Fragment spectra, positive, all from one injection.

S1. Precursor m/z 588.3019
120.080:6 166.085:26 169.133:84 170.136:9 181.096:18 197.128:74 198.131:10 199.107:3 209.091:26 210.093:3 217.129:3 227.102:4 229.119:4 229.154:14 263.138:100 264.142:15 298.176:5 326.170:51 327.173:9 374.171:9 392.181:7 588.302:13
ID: [M+H]+ of C29H41N5O8; probably CC(C)C(NC(=O)C1CCCN1)C(=O)NC(CCC(=O)O)C(=O)N1CCCC1C(=O)NC(Cc1ccccc1)C(=O)O or a near isomer. Likely class: Polypeptides. Estimated probability 0.80. RT 269 s.
Ranked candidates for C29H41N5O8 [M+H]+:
- CC(C)C(NC(=O)C1CCCN1)C(=O)NC(CCC(=O)O)C(=O)N1CCCC1C(=O)NC(Cc1ccccc1)C(=O)O, p=80%
- other, p=20%
Peak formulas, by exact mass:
- 120.080 C8H10N+
- 166.085 C9H12NO2+
- 169.133 C9H17N2O+
- 181.096 C9H13N2O2+
- 197.128 C10H17N2O2+
- 209.091 C10H13N2O3+
- 229.154 C11H21N2O3+
- 263.138 C14H19N2O3+
- 298.176 C14H24N3O4+
- 326.170 C15H24N3O5+
- 588.302 precursor

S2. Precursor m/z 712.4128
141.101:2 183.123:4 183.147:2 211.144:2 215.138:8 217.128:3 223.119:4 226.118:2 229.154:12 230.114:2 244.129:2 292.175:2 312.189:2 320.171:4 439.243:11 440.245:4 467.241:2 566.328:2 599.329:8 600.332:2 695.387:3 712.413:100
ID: Ion formula probably C35H54N9O7+. Estimated probability 0.64. RT 280 s.
Peak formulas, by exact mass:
- 141.101 C7H13N2O+
- 183.123 C8H15N4O+
- 215.138 C10H19N2O3+
- 217.128 C8H17N4O3+
- 223.119 C10H15N4O2+
- 226.118 C10H16N3O3+
- 229.154 C11H21N2O3+
- 230.114 C10H12N7+
- 320.171 C15H22N5O3+
- 467.241 C28H35O6+
- 566.328 C26H44N7O7+
- 695.387 C35H51N8O7+ loss of NH3
- 712.413 precursor

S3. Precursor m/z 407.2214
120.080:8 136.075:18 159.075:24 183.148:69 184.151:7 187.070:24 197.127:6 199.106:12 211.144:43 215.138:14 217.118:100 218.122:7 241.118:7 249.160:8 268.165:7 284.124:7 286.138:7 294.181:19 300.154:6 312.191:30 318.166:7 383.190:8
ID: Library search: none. No confident formula. By mass alone: 159.075 C6H11N2O3+, 136.075 C8H10NO+, 120.080 C8H10N+. RT 276 s.

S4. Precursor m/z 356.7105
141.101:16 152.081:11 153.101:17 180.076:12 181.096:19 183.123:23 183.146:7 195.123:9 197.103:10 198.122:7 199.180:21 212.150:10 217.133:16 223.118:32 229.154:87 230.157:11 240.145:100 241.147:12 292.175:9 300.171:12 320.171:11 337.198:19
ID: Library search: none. No confident formula. By mass alone: 153.101 C8H13N2O+, 152.081 C7H10N3O+, 141.101 C7H13N2O+. RT 278 s.

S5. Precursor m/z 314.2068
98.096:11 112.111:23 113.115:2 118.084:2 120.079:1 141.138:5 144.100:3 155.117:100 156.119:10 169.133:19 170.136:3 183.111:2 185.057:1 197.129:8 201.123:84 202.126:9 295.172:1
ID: C15H28N3O4+; most likely C15H27N3O4 as [M+H]+. No structure assigned. Estimated probability 0.72. RT 268 s.
Peak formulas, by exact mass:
- 98.096 C6H12N+
- 112.111 C7H14N+
- 141.138 C8H17N2+
- 155.117 C8H15N2O+
- 169.133 C9H17N2O+
- 201.123 C9H17N2O3+

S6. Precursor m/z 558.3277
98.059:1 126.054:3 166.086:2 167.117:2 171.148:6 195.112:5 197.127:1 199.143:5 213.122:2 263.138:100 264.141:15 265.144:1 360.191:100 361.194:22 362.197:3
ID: [M+H]+ of C29H43N5O6; probably CC(C)C(N)C(=O)NC(C(=O)N1CCCC1C(=O)N1CCCC1C(=O)NC(Cc1ccccc1)C(=O)O)C(C)C or a near isomer. Likely class: Polypeptides. Estimated probability 0.78. RT 280 s.
Ranked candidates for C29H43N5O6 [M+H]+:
- CC(C)C(N)C(=O)NC(C(=O)N1CCCC1C(=O)N1CCCC1C(=O)NC(Cc1ccccc1)C(=O)O)C(C)C, p=78%
- other, p=22%
Peak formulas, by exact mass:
- 171.148 C9H19N2O+
- 195.112 C10H15N2O2+
- 199.143 C10H19N2O2+
- 263.138 C14H19N2O3+
- 360.191 C19H26N3O4+

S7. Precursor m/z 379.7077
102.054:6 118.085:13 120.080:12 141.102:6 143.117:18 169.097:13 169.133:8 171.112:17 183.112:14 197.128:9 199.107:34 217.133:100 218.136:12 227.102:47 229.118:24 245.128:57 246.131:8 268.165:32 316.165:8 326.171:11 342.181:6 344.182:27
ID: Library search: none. No confident formula. By mass alone: 171.112 C8H15N2O2+, 169.133 C9H17N2O+, 169.097 C8H13N2O2+, 141.102 C7H13N2O+, 120.080 C8H10N+, 118.085 C5H12NO2+, 102.054 C4H8NO2+. RT 282 s.

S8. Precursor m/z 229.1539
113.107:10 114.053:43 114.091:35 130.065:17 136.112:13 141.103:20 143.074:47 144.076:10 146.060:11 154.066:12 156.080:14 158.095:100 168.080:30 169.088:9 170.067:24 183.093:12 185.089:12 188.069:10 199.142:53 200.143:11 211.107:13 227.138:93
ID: Ion formula probably C11H21N2O3+. This spectrum alone may not be enough to confirm it. RT 269 s.

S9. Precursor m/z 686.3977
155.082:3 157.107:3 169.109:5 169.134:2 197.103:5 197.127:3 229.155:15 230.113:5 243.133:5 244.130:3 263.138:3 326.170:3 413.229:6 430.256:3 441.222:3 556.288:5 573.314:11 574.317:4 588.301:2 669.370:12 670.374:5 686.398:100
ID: [M+H]+ of C33H51N9O7; a weak lead is CCC(C)C(NC(=O)C1CCCN1C(=O)C(Cc1ccccc1)NC(=O)C1CCCN1C(=O)CNC(=O)C(N)CCCNC(=N)N)C(=O)O or something close to it. Likely class: Polypeptides. Estimated probability 0.62. RT 268 s.
Ranked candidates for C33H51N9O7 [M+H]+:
- CCC(C)C(NC(=O)C1CCCN1C(=O)C(Cc1ccccc1)NC(=O)C1CCCN1C(=O)CNC(=O)C(N)CCCNC(=N)N)C(=O)O, p=62%
- CC(C)CC(NC(=O)C1CCCN1C(=O)C(Cc1ccccc1)NC(=O)C1CCCN1C(=O)CNC(=O)C(N)CCCNC(=N)N)C(=O)O (in silico), p=3%
- other, p=35%
Peak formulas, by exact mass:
- 155.082 C7H11N2O2+
- 157.107 C6H13N4O+
- 169.109 C7H13N4O+
- 169.134 C9H17N2O+
- 197.103 C8H13N4O2+
- 197.127 C10H17N2O2+
- 229.155 C11H21N2O3+
- 243.133 C11H19N2O4+
- 244.130 C11H14N7+
- 263.138 C14H19N2O3+
- 441.222 C22H29N6O4+
- 588.301 C30H38N9O4+ loss of C3H14O3
- 669.370 C33H49N8O7+ loss of NH3
- 686.398 precursor

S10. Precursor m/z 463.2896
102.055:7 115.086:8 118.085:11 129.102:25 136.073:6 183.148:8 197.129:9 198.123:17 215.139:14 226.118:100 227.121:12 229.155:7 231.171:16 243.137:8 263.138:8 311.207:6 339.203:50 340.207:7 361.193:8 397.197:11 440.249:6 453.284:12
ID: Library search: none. No confident formula. By mass alone: 129.102 C6H13N2O+, 115.086 C5H11N2O+, 102.055 C4H8NO2+. RT 270 s.

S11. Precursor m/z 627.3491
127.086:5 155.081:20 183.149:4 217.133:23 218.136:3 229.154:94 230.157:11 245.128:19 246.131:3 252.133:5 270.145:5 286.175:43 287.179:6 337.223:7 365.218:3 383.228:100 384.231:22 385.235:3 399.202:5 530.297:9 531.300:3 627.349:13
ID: [M+H]+ of C32H46N6O7; probably Isoleucine, L-prolyl-phenylalanyl-prolylglycyl-prolyl-, CCC(C)C(NC(=O)C1CCCN1C(=O)CNC(=O)C1CCCN1C(=O)C(Cc1ccccc1)NC(=O)C1CCCN1)C(=O)O or a near isomer. Likely class: Polypeptides. Estimated probability 0.71. RT 282 s.
Ranked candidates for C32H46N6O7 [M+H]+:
- Isoleucine, L-prolyl-phenylalanyl-prolylglycyl-prolyl-, CCC(C)C(NC(=O)C1CCCN1C(=O)CNC(=O)C1CCCN1C(=O)C(Cc1ccccc1)NC(=O)C1CCCN1)C(=O)O, p=71%
- CC(C)CC(NC(=O)C1CCCN1C(=O)CNC(=O)C1CCCN1C(=O)C(Cc1ccccc1)NC(=O)C1CCCN1)C(=O)O (in silico), p=3%
- other, p=26%
Peak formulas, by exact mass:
- 127.086 C6H11N2O+
- 155.081 C7H11N2O2+
- 217.133 C13H17N2O+
- 229.154 C11H21N2O3+
- 245.128 C14H17N2O2+
- 252.133 C12H18N3O3+
- 286.175 C13H24N3O4+
- 627.349 precursor

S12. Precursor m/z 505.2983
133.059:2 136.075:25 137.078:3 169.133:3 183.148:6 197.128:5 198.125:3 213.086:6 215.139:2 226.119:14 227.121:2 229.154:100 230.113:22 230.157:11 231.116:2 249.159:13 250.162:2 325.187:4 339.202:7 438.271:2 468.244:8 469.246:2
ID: C26H41N4O6+; most likely C26H40N4O6 as [M+H]+. No structure assigned. Estimated probability 0.89. RT 279 s.
Peak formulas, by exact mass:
- 136.075 C8H10NO+
- 183.148 C10H19N2O+
- 197.128 C10H17N2O2+
- 213.086 C9H13N2O4+
- 226.119 C12H18O4+•
- 229.154 C11H21N2O3+
- 230.113 C9H16N3O4+
- 249.159 C14H21N2O2+

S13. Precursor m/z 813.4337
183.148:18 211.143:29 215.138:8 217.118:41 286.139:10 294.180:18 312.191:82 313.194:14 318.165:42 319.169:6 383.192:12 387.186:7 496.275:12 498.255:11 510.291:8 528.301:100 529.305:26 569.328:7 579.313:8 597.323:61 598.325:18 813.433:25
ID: C36H61N8O13+; most likely C36H60N8O13 as [M+H]+. No structure assigned. Estimated probability 0.81. RT 275 s.
Peak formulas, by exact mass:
- 183.148 C10H19N2O+
- 211.143 C11H19N2O2+
- 215.138 C10H19N2O3+
- 217.118 C9H17N2O4+
- 294.180 C15H24N3O3+
- 496.275 C23H38N5O7+
- 813.433 precursor

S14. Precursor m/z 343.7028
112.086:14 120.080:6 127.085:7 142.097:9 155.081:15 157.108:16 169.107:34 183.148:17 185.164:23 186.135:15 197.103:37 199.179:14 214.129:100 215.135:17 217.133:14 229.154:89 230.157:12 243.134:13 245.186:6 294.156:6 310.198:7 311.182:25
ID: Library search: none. No confident formula. By mass alone: 142.097 C6H12N3O+, 120.080 C8H10N+, 112.086 C5H10N3+. RT 265 s.

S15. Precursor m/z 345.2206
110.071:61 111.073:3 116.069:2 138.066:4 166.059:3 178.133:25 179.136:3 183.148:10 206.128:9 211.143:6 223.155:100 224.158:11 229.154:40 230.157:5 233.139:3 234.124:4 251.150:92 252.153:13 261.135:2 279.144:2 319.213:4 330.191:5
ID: Likely magnesium adduct ion: MgC13H34N2O5Na+. Estimated probability 0.51. RT 281 s.

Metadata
Sample origin: Cutibacterium acnes
Instrument: maXis
Preparation in this study: Supernatant freeze-dried, extracted with methanol-water (4:1); UPLC C18 Kinetex 1.7 um 50x2.1 mm, maXis Q-TOF, ESI positive.
Strain: KPA171202
Treatment: monoculture
Time: day 11
Medium: BHI broth, anaerobic
Material: culture supernatant
Extract: methanol-water (4:1)
Dataset: C.acnes and S.aureus BHI coculture
Keywords: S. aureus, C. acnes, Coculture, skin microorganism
